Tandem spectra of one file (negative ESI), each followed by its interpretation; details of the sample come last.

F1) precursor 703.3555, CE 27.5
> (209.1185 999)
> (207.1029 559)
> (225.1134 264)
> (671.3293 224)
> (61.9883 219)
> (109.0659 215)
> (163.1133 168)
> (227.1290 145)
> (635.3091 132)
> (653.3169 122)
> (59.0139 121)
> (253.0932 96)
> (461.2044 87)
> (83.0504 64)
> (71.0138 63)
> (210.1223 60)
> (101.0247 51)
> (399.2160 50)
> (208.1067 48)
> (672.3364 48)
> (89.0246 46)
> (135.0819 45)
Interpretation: Tentative composition C34H55O15-. (p = 0.63).
Peak formulas, by exact mass: 59.0139 C2H3O2-; 71.0138 C3H3O2-; 83.0504 C5H7O-; 89.0246 C3H5O3-; 101.0247 C4H5O3-; 109.0659 C7H9O-; 135.0819 C9H11O-; 163.1133 C11H15O-; 207.1029 C12H15O3-; 209.1185 C12H17O3-; 225.1134 C12H17O4-; 227.1290 C12H19O4-; 253.0932 C9H17O8-; 461.2044 C21H33O11-; 635.3091 C33H47O12- (CH8O3 lost); 671.3293 C33H51O14- (CH4O lost)

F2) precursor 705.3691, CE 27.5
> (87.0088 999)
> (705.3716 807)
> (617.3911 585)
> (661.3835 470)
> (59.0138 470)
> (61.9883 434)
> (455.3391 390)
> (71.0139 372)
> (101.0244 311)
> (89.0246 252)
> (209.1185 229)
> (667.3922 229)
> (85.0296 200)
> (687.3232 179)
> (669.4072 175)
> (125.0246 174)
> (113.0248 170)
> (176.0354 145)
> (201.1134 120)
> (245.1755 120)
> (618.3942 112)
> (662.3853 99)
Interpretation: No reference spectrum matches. Formula: undetermined. Fragments with one fitting formula: 125.0246 C6H5O3-, 113.0248 C5H5O3-, 101.0244 C4H5O3-, 89.0246 C3H5O3-, 87.0088 C3H3O3-, 85.0296 C4H5O2-, 71.0139 C3H3O2-, 59.0138 C2H3O2-.

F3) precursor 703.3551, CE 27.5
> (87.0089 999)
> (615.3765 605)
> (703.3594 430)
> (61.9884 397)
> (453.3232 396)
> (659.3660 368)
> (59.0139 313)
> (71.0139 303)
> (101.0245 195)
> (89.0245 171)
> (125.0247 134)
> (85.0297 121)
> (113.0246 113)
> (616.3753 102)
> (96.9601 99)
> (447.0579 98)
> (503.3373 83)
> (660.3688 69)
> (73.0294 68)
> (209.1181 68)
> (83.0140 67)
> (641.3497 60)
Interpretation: Tentative composition C34H55O15-. (p = 0.81).
Peak formulas, by exact mass: 59.0139 C2H3O2-; 71.0139 C3H3O2-; 73.0294 C3H5O2-; 83.0140 C4H3O2-; 85.0297 C4H5O2-; 87.0089 C3H3O3-; 89.0245 C3H5O3-; 101.0245 C4H5O3-; 113.0246 C5H5O3-; 125.0247 C6H5O3-; 209.1181 C12H17O3-; 453.3232 C26H45O6-; 503.3373 C30H47O6-; 615.3765 C32H55O11- (C2O4 lost); 659.3660 C33H55O13- (CO2 lost); 703.3594 C34H55O15- (precursor)

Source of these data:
Species named by the depositors: Syzygium hancei
Acquired on: Q Exactive
Data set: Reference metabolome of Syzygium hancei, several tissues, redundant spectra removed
